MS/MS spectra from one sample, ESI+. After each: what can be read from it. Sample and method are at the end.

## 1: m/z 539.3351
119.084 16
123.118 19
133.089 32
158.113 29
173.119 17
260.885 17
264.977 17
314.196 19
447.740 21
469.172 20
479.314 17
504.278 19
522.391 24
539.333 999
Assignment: Tentative composition C31H48NaO6+. RT = 418 s

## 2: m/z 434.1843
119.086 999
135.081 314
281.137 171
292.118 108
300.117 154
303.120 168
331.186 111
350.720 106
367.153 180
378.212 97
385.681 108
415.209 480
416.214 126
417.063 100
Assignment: Fragments with one fitting formula: 135.081 C9H11O+, 119.086 C9H11+. RT = 302 s

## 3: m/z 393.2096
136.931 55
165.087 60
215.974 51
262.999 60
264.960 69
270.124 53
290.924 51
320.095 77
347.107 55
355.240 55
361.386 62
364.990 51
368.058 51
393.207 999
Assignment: The ion is C16H34NaO9+. Another ion of the same compound would help confirm this. RT = 134 s

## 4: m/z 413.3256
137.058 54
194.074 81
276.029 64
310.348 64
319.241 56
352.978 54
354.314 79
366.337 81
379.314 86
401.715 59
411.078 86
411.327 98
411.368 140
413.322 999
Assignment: Tentative composition C22H46NaO5+. Another ion of the same compound would help confirm this. RT = 425 s

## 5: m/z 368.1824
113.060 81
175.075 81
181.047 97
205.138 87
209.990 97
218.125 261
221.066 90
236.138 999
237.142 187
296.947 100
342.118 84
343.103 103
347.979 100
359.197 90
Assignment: The ion is C17H26N3O6+. A better scan would help confirm this. RT = 162 s

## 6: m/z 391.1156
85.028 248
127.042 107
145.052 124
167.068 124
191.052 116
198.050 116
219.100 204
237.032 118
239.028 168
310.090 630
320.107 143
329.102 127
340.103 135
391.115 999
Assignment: Tentative composition C21H20NaO6+. A better scan would help confirm this. RT = 153 s
